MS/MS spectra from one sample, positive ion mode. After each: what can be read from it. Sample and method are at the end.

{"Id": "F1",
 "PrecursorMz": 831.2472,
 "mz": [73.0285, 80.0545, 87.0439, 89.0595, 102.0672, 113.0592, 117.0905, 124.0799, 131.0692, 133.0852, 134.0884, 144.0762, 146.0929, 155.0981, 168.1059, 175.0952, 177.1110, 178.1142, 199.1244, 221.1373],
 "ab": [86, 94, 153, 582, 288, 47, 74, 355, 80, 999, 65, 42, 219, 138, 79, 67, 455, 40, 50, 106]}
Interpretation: Small ions: 89.0595 C4H9O2+, 87.0439 C4H7O2+, 73.0285 C3H5O2+. tR 3.2 min.

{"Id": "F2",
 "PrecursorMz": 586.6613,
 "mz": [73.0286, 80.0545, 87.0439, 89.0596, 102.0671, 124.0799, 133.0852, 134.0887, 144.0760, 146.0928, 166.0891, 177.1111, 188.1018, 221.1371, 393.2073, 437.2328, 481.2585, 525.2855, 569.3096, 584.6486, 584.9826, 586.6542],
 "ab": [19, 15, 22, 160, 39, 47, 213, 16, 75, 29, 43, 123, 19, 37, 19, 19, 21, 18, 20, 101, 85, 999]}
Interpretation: Small ions: 146.0928 C5H12N3O2+, 89.0596 C4H9O2+, 87.0439 C4H7O2+, 73.0286 C3H5O2+. tR 3.0 min.

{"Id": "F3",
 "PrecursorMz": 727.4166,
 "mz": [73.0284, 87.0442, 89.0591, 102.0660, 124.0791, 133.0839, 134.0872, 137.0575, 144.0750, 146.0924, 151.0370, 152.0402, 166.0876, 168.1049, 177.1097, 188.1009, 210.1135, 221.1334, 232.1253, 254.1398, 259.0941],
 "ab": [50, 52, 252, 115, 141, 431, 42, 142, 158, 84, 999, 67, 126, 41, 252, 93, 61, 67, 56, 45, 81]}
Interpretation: Small ions: 146.0924 C5H12N3O2+, 102.0660 C3H8N3O+, 87.0442 C4H7O2+. tR 3.4 min.

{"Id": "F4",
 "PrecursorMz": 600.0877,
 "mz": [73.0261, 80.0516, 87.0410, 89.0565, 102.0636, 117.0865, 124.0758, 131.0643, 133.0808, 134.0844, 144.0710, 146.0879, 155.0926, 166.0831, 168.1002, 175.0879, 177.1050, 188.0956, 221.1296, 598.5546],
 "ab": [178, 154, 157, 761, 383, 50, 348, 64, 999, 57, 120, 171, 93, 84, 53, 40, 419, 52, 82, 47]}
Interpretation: Small ions: 155.0926 C6H11N4O+, 124.0758 C7H10NO+. tR 3.1 min.

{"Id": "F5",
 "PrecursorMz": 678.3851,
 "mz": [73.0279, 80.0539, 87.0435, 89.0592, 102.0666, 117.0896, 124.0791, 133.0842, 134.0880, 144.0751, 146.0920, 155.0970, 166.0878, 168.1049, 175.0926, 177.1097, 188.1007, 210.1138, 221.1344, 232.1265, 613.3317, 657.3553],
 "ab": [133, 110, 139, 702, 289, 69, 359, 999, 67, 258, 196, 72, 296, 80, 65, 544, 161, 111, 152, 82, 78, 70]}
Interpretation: Small ions: 146.0920 C5H12N3O2+, 102.0666 C3H8N3O+, 89.0592 C4H9O2+, 87.0435 C4H7O2+, 73.0279 C3H5O2+. tR 3.4 min.

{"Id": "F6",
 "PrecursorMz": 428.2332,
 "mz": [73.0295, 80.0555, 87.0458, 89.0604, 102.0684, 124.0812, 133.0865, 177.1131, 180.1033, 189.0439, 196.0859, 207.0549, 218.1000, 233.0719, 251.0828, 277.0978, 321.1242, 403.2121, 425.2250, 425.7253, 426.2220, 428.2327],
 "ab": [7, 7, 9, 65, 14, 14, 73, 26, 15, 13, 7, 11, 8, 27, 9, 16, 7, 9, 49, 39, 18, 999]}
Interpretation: Small ions: 133.0865 C6H13O3+, 89.0604 C4H9O2+. tR 2.7 min.

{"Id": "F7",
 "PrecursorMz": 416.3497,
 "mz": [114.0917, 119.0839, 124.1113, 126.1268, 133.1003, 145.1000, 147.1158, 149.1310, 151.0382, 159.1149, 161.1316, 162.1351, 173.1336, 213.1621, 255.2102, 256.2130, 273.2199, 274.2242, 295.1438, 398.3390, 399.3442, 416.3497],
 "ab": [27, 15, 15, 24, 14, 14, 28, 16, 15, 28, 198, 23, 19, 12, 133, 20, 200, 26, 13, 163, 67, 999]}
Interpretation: Mass differences fit H2O to 398.3390. Small ions: 114.0917 C6H12NO+. tR 3.5 min.

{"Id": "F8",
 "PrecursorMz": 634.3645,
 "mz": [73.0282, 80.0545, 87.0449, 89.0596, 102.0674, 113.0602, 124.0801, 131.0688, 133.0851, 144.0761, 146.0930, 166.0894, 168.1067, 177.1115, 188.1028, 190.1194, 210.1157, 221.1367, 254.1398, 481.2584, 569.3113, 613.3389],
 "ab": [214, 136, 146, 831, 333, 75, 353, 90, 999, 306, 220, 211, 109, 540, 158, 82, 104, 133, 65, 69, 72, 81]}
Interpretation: Small ions: 113.0602 C6H9O2+, 89.0596 C4H9O2+, 73.0282 C3H5O2+. tR 3.5 min.

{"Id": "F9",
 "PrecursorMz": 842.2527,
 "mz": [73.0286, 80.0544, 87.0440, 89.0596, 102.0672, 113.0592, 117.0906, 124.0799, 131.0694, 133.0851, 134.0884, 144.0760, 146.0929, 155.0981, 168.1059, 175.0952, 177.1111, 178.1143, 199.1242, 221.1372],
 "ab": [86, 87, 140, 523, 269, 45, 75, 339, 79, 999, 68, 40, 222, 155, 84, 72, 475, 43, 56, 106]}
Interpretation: Small ions: 89.0596 C4H9O2+, 87.0440 C4H7O2+, 73.0286 C3H5O2+. tR 3.2 min.

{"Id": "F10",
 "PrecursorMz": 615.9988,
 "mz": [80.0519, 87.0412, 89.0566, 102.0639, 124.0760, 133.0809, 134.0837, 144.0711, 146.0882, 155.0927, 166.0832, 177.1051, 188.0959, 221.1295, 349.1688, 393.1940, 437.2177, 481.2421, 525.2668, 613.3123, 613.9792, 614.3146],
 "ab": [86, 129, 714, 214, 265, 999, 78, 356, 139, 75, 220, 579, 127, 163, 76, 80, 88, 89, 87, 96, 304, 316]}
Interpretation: Small ions: 155.0927 C6H11N4O+, 124.0760 C7H10NO+. tR 3.0 min.

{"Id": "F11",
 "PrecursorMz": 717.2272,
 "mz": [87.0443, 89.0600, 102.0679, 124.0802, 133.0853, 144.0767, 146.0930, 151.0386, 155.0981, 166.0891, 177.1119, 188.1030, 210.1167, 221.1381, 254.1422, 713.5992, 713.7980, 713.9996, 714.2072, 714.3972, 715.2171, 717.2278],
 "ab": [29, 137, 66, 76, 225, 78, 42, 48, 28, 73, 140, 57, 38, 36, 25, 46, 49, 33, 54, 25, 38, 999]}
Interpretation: Small ions: 144.0767 C5H10N3O2+, 89.0600 C4H9O2+, 87.0443 C4H7O2+. tR 3.5 min.

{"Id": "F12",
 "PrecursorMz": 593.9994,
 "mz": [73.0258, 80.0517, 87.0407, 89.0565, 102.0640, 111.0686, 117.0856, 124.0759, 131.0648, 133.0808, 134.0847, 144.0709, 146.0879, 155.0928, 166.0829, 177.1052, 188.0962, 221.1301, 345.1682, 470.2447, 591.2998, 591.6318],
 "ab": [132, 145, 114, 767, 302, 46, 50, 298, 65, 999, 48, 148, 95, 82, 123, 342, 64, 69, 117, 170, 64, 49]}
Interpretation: Small ions: 155.0928 C6H11N4O+, 124.0759 C7H10NO+. tR 3.0 min.

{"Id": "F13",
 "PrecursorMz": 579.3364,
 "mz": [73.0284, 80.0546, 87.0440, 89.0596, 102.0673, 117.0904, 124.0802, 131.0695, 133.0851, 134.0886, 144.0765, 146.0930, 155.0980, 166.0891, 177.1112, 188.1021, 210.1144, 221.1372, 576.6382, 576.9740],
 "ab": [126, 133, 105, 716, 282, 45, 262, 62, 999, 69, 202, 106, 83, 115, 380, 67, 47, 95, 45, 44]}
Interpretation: Small ions: 144.0765 C5H10N3O2+, 89.0596 C4H9O2+, 87.0440 C4H7O2+, 73.0284 C3H5O2+. tR 3.0 min.

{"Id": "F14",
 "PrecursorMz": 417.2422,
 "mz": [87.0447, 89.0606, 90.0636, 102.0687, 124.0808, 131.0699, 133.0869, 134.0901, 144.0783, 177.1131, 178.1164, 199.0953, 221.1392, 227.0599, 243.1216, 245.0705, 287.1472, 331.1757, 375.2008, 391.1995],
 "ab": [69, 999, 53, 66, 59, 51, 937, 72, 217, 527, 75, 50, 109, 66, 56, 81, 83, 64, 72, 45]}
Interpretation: Likely magnesium adduct ion: MgC13H37N4O9+. tR 2.7 min.

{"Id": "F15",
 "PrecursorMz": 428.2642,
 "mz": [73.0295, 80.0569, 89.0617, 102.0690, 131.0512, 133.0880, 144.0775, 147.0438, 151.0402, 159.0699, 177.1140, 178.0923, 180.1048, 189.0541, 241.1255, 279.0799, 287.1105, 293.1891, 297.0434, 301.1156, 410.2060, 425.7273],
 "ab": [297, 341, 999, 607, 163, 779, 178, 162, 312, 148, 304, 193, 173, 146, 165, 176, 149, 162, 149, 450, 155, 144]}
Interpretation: Ion formula probably C22H38NO7+. tR 2.8 min.

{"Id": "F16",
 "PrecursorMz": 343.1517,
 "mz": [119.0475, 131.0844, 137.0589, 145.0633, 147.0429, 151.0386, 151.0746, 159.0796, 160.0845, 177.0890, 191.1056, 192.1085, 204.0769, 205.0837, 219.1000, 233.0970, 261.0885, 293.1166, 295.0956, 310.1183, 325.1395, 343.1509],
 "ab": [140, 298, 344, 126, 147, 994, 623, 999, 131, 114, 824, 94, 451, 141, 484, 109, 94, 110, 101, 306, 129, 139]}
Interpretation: No confident match or formula. tR 3.5 min.

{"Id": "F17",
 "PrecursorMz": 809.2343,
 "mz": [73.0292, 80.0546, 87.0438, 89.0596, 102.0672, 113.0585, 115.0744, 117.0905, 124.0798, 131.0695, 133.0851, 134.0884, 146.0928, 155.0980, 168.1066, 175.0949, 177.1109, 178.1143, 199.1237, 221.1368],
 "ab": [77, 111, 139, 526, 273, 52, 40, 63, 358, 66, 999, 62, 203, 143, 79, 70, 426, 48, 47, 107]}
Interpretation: Small ions: 89.0596 C4H9O2+, 87.0438 C4H7O2+. tR 3.3 min.

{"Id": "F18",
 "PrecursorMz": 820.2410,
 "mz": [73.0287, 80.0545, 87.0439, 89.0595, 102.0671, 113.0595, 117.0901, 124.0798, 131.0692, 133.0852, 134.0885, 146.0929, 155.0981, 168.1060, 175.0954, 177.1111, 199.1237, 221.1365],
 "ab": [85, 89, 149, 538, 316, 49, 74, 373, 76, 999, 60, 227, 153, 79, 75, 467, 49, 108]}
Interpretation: Small ions: 89.0595 C4H9O2+, 87.0439 C4H7O2+, 73.0287 C3H5O2+. tR 3.2 min.

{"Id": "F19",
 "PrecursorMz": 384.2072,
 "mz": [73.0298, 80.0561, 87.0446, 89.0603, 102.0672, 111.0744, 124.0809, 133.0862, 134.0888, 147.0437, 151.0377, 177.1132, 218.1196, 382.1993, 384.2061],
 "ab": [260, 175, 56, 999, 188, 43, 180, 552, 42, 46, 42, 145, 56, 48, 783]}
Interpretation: Small ions: 133.0862 C6H13O3+, 89.0603 C4H9O2+, 87.0446 C4H7O2+. tR 2.7 min.

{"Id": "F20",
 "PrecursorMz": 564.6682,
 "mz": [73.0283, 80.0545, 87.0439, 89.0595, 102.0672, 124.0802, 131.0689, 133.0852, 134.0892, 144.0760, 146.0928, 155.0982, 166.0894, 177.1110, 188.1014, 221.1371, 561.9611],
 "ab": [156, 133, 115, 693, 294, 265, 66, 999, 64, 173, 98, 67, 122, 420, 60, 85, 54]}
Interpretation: Small ions: 146.0928 C5H12N3O2+, 89.0595 C4H9O2+, 87.0439 C4H7O2+, 73.0283 C3H5O2+. tR 3.0 min.

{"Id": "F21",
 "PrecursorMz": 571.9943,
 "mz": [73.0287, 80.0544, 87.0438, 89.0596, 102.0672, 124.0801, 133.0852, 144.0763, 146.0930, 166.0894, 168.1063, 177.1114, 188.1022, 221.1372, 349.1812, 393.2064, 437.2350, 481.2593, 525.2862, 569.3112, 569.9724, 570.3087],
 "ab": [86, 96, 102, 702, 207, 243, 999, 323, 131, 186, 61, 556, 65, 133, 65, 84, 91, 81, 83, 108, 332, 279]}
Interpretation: Small ions: 144.0763 C5H10N3O2+, 89.0596 C4H9O2+, 87.0438 C4H7O2+, 73.0287 C3H5O2+. tR 3.0 min.

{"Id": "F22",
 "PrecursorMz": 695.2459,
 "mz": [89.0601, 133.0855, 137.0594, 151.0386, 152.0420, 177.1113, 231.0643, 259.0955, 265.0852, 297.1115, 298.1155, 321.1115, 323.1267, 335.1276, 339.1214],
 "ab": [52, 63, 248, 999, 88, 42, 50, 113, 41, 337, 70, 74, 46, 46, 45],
 "ann": ["", "", "C8H9O2+", "C8H7O3+", "", "", "", "", "C17H13O3+", "C18H17O4+", "", "C20H17O4+", "C20H19O4+", "C21H19O4+", ""]}
Interpretation: Ion formula probably C40H39O11+. This scan alone may not settle the call. tR 3.5 min.
